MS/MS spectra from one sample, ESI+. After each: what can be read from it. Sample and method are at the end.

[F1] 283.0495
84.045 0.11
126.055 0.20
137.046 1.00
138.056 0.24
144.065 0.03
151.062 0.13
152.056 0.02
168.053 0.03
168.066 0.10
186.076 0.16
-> Ranked ion formulas (unconfirmed): C10H11N4O4S+ (score 0.87, explains 85%). The first would be C10H10N4O4S as [M+H]+. Assuming C10H11N4O4S+: fragments: 168.066 C8H10NO3+, 151.062 C6H7N4O+, 138.056 C7H8NO2+, 137.046 C5H5N4O+, 126.055 C6H8NO2+, 84.045 C4H6NO+. tR 115 s.

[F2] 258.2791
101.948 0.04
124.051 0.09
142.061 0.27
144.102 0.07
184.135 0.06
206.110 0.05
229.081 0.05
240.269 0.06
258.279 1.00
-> Ion formula probably C16H36NO+. tR 217 s.

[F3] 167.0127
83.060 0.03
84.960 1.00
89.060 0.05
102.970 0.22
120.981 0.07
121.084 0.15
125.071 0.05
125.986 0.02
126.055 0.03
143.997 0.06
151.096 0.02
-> Reads as inorganic or metal-containing ion. tR 549 s.

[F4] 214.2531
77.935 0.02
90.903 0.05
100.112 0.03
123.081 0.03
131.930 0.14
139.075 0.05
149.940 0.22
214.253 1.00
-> Ion formula probably C14H32N+. tR 228 s.

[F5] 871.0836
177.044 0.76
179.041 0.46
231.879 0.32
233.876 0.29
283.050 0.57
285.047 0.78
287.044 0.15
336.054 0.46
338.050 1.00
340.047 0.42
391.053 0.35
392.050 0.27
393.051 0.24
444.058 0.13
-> Unassigned. tR 129 s.

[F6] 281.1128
120.081 1.00 C8H10N+
121.084 0.14
150.077 0.21
171.850 0.03
237.950 0.02
281.114 0.06 C13H17N2O5+ precursor
-> Ion formula probably C13H17N2O5+. Likely class: Carboxylic acids and derivatives. tR 293 s.
Possible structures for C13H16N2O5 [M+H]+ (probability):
  H-phe-asp-oh, NC(Cc1ccccc1)C(=O)NC(CC(=O)O)C(=O)O (0.47)
  not listed (0.53)

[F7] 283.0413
85.089 0.04
88.040 0.04 C3H6NO2+
89.060 0.04
116.017 0.05 C4H6NOS+
120.011 0.06 C3H6NO2S+
120.996 0.04 C3H5O3S+
122.027 0.14 C3H8NO2S+
151.984 0.05 C3H6NO2S2+
153.999 0.05 C3H8NO2S2+
162.022 1.00 C5H8NO3S+ (*SCC(NC(C)=O)C(=O)O)
163.025 0.03
164.038 0.20 C5H10NO3S+ (*SCC(NC(C)=O)C(=O)O)
239.147 0.05
-> [M+H]+ of C8H14N2O5S2, probably n-monoacetylcystine, CC(=O)NC(CSSCC(N)C(=O)O)C(=O)O. tR 335 s.
Possible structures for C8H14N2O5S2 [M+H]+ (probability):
  n-monoacetylcystine, CC(=O)NC(CSSCC(N)C(=O)O)C(=O)O (0.73)
  not listed (0.27)

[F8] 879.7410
81.070 0.48 C6H9+
83.086 0.30 C6H11+
93.070 0.09 C7H9+
95.085 0.45 C7H11+
97.101 0.30 C7H13+
109.101 0.23 C8H13+
577.520 0.13 C37H69O4+
578.520 0.49
579.524 0.41
580.534 0.41
605.544 0.12
606.552 0.32
607.560 0.11
879.740 1.00 C55H100NaO6+ precursor
-> Ion formula probably C55H100NaO6+. tR 771 s.

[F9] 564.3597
86.097 0.07
89.060 1.00 C4H9O2+
102.854 0.05
129.927 0.04
133.086 0.66 C6H13O3+
146.171 0.04
177.112 0.20 C8H17O4+
241.231 0.05
282.279 0.32 C18H36NO+
309.326 0.06
310.310 0.34 C20H40NO+
359.037 0.05
460.354 0.05
515.220 0.05
-> Ion formula probably C24H54NO13+. tR 201 s.

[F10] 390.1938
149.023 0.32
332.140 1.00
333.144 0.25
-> Ranked ion formulas (unconfirmed): C21H29ClN3O2+ (score 0.29, explains 70%). tR 253 s.

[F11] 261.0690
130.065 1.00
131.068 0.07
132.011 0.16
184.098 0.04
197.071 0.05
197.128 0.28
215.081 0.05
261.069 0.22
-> Ranked ion formulas (unconfirmed): C13H13N2O2S+ (score 0.86, explains 65%). Assuming C13H13N2O2S+: fragments: 215.081 C12H11N2O2+, 197.071 C12H9N2O+, 132.011 C4H6NO2S+, 130.065 C9H8N+. tR 177 s.

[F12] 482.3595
86.097 0.09 C5H12N+
90.877 0.02
91.927 0.02
104.107 1.00 C5H14NO+
125.000 0.02
184.073 0.25 C5H15NO4P+
216.849 0.02
220.141 0.03
409.974 0.02
482.361 0.19 C24H53NO6P+ precursor
-> Likely the lipid LPC O-16:0 (C24H52NO6P, [M+H]+). tR 312 s.

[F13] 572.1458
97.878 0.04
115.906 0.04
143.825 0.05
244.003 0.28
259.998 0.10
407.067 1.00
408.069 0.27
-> Ranked ion formulas (unconfirmed): C28H27N3NaO7S+ (score 0.25, explains 79%). tR 260 s.

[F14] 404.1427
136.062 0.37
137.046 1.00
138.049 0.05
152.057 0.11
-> Low-mass fragments fit 137.046 C5H5N4O+, 136.062 C5H6N5+. Possible markers: 136.062 (protonated adenine). tR 154 s.

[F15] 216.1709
85.052 0.02
86.060 0.10 C4H8NO+
100.076 0.16 C5H10NO+
114.091 0.08 C6H12NO+
116.071 1.00 C5H10NO2+
131.118 0.02
170.030 0.03
199.108 0.10
216.170 0.23 C10H22N3O2+ precursor
-> C10H22N3O2+; most likely C10H21N3O2 as [M+H]+. No structure assigned. tR 325 s.
Possible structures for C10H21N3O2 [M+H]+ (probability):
  CC(=O)NCCCCNCCCNC=O (in silico) (0.14)
  N-[3-(3-acetamidopropylamino)propyl]acetamide, CC(=O)NCCCNCCCNC(C)=O (0.05)
  not listed (0.81)

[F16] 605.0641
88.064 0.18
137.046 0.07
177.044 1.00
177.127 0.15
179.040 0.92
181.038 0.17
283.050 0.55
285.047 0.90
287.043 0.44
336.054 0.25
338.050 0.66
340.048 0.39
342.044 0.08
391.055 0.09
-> Ranked ion formulas (unconfirmed): C24H21N4O11S2+ (score 0.08, explains 91%). tR 133 s.

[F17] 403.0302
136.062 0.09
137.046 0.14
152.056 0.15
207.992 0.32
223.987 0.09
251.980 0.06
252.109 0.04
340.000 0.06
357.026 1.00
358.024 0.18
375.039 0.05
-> Precursor loses CH2O2 to 357.026. Low-mass fragments fit 136.062 C5H6N5+. tR 181 s.

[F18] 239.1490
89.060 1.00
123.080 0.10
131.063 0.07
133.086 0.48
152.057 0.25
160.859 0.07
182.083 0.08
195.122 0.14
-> Ranked ion formulas (unconfirmed): C10H23O6+ (score 0.69, explains 64%). The first would be C10H22O6 as [M+H]+. Assuming C10H23O6+: peaks explained: 195.122 C8H19O5+, 133.086 C6H13O3+, 123.080 C8H11O+, 89.060 C4H9O2+. tR 186 s.

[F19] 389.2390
84.081 0.37 C5H10N+
86.097 0.06 C5H12N+
89.107 0.07 C4H13N2+
120.095 0.05
129.102 1.00 C6H13N2O+
222.123 0.07
240.134 0.33 C11H18N3O3+
241.138 0.07
258.143 0.06
314.956 0.05
371.229 0.21 C17H31N4O5+ (loss of H2O)
389.235 0.10 C17H33N4O6+ precursor
-> [M+H]+ of C17H32N4O6; a weak lead is Glu-Lys-Leu, CC(C)CC(NC(=O)C(CCCCN)NC(=O)C(N)CCC(=O)O)C(=O)O or something close to it. tR 381 s.
Possible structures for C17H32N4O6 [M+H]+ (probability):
  Glu-Lys-Leu, CC(C)CC(NC(=O)C(CCCCN)NC(=O)C(N)CCC(=O)O)C(=O)O (0.15)
  Glu-Lys-Ile, CCC(C)C(NC(=O)C(CCCCN)NC(=O)C(N)CCC(=O)O)C(=O)O (0.05)
  not listed (0.80)

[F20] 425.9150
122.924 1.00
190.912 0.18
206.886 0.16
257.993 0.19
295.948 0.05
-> Reads as inorganic or metal-containing ion. tR 279 s.

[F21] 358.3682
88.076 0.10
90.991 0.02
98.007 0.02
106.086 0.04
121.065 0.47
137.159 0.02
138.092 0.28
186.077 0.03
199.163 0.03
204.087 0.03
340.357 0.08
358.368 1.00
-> The ion is C22H48NO2+. tR 225 s.

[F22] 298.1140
87.044 0.04 C4H7O2+
137.046 0.15 C5H5N4O+
152.057 1.00 C5H6N5O+
153.042 0.03
153.061 0.08
166.072 0.16 C6H8N5O+
-> Ion formula probably C11H16N5O5+. tR 120 s.

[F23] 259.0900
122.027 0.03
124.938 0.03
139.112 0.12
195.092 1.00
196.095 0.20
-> Ranked ion formulas (unconfirmed): C14H15N2OS+ (score 0.90, explains 63%). The first would be C14H14N2OS as [M+H]+. tR 198 s.

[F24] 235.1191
106.119 0.03
110.071 0.18 C5H8N3+ histidine immonium
111.074 0.03
162.103 0.06 C9H12N3+ (loss of C2H3NO2)
166.062 0.04 C7H8N3O2+ (loss of C4H7N)
176.870 0.03
235.119 1.00 C11H15N4O2+ precursor
-> [M+H]+ of C11H14N4O2, probably Cyclo(his-pro), O=C1C(Cc2cnc[nH]2)N=C(O)C2CCCN12. tR 258 s.
Possible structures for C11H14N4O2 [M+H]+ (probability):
  Cyclo(his-pro), O=C1C(Cc2cnc[nH]2)N=C(O)C2CCCN12 (0.81)
  not listed (0.19)

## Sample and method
Species: Homo sapiens
Instrument: Q Exactive
Material: sputum
Treatment: tobramycin
Aspergillus reads: absent
Method: HILIC positive DDA Q Exactive
Clinical group: cystic fibrosis
Extract: methanol, then water/methanol 4:1
Dataset: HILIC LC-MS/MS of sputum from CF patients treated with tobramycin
Tags: Cystic fibrosis, HILIC, Sputum
